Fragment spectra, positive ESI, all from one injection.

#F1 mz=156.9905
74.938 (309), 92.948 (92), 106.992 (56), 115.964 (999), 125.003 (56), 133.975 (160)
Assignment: Likely inorganic or metal-containing ion. Retention 6.7 min.

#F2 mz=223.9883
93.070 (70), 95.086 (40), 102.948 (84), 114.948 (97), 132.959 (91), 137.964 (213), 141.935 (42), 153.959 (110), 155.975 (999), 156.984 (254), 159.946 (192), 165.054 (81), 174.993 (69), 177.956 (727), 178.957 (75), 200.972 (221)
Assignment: Likely inorganic or metal-containing ion. Retention 6.7 min.

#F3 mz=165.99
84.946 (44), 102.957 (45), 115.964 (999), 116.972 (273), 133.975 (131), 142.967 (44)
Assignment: Likely inorganic or metal-containing ion. Retention 6.7 min.

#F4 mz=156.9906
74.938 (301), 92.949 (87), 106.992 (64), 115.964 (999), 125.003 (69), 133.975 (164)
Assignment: Likely inorganic or metal-containing ion. Retention 6.6 min.

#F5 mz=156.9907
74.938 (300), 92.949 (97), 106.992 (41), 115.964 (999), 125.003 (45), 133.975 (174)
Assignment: Likely inorganic or metal-containing ion. Retention 6.8 min.

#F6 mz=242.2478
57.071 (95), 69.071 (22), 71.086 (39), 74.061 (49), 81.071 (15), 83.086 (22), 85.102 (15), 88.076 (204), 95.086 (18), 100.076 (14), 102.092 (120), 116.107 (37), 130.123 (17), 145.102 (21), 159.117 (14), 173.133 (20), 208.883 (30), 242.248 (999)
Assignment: Fragments with one fitting formula: 130.123 C7H16NO+, 116.107 C6H14NO+, 102.092 C5H12NO+, 100.076 C5H10NO+, 88.076 C4H10NO+, 85.102 C6H13+, 83.086 C6H11+, 74.061 C3H8NO+, 71.086 C5H11+, 69.071 C5H9+, 57.071 C4H9+. Retention 6.7 min.

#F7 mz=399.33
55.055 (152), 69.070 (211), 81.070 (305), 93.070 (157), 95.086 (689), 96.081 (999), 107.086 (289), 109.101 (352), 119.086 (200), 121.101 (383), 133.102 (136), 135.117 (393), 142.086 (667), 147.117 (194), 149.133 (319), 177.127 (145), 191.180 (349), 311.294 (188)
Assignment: Best ion formula, uncertain: C23H44NO4+. What was isolated is the M+1 isotope of that ion. Retention 6.6 min.

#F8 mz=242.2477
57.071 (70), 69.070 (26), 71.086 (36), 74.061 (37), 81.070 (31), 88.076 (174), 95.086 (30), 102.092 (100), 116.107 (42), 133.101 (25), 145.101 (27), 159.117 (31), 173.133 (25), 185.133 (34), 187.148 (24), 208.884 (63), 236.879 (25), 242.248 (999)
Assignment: Fragments with one fitting formula: 116.107 C6H14NO+, 102.092 C5H12NO+, 88.076 C4H10NO+, 74.061 C3H8NO+, 71.086 C5H11+, 69.070 C5H9+, 57.071 C4H9+. Retention 6.7 min.

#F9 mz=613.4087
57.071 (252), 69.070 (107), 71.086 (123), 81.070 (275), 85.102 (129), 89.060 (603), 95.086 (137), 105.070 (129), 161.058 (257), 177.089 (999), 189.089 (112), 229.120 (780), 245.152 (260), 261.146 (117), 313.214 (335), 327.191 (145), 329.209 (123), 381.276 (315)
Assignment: Fragments with one fitting formula: 105.070 C8H9+, 95.086 C7H11+, 89.060 C4H9O2+, 85.102 C6H13+, 81.070 C6H9+, 71.086 C5H11+, 69.070 C5H9+, 57.071 C4H9+. Retention 6.6 min.

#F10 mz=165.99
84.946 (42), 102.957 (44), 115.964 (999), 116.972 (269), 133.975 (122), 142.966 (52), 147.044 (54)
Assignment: Likely inorganic or metal-containing ion. Retention 6.6 min.

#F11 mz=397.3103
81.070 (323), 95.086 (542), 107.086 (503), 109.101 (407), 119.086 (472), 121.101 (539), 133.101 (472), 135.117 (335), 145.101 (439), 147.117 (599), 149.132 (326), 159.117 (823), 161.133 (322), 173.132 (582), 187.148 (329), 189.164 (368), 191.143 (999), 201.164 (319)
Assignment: Fragments with one fitting formula: 173.132 C13H17+, 161.133 C12H17+, 159.117 C12H15+, 149.132 C11H17+, 147.117 C11H15+, 145.101 C11H13+, 119.086 C9H11+, 109.101 C8H13+, 107.086 C8H11+, 95.086 C7H11+, 81.070 C6H9+. Retention 6.7 min.

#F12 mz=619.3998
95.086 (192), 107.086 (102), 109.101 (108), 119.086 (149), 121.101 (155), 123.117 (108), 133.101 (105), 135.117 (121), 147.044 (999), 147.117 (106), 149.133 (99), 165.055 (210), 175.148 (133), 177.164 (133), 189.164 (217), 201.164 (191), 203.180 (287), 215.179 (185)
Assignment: Fragments with one fitting formula: 149.133 C11H17+, 147.117 C11H15+, 123.117 C9H15+, 119.086 C9H11+, 109.101 C8H13+, 107.086 C8H11+, 95.086 C7H11+. Retention 6.6 min.

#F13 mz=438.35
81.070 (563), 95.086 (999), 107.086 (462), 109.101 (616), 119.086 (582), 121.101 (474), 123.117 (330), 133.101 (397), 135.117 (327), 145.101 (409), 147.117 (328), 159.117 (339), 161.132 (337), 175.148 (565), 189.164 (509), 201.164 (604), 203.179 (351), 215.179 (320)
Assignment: Fragments with one fitting formula: 161.132 C12H17+, 159.117 C12H15+, 147.117 C11H15+, 145.101 C11H13+, 123.117 C9H15+, 119.086 C9H11+, 109.101 C8H13+, 107.086 C8H11+, 95.086 C7H11+, 81.070 C6H9+. Retention 6.7 min.

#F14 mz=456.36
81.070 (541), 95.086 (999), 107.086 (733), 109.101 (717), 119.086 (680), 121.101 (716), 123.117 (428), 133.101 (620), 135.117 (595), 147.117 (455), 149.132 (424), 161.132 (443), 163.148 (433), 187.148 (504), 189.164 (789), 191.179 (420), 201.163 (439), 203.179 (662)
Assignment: Fragments with one fitting formula: 163.148 C12H19+, 161.132 C12H17+, 149.132 C11H17+, 147.117 C11H15+, 123.117 C9H15+, 119.086 C9H11+, 109.101 C8H13+, 107.086 C8H11+, 95.086 C7H11+, 81.070 C6H9+. Retention 6.8 min.

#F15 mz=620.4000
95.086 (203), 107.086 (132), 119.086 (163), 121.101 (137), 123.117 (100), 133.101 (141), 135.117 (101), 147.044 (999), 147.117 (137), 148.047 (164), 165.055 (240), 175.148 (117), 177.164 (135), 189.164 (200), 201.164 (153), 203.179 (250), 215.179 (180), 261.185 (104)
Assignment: Fragments with one fitting formula: 147.117 C11H15+, 123.117 C9H15+, 119.086 C9H11+, 107.086 C8H11+, 95.086 C7H11+. Retention 6.6 min.

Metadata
Organism or sample type: Euphorbiaceae
MS platform: Q-Exactive Plus
Preparation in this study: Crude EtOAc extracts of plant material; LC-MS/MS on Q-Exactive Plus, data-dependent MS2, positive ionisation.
Extract: ethyl acetate
Setting: New Caledonia
Method: Q-Exactive Plus, ddMS2, positive mode
Material: plant crude extract
Data set: New Caledonian Euphorbiaceae part2
Accession: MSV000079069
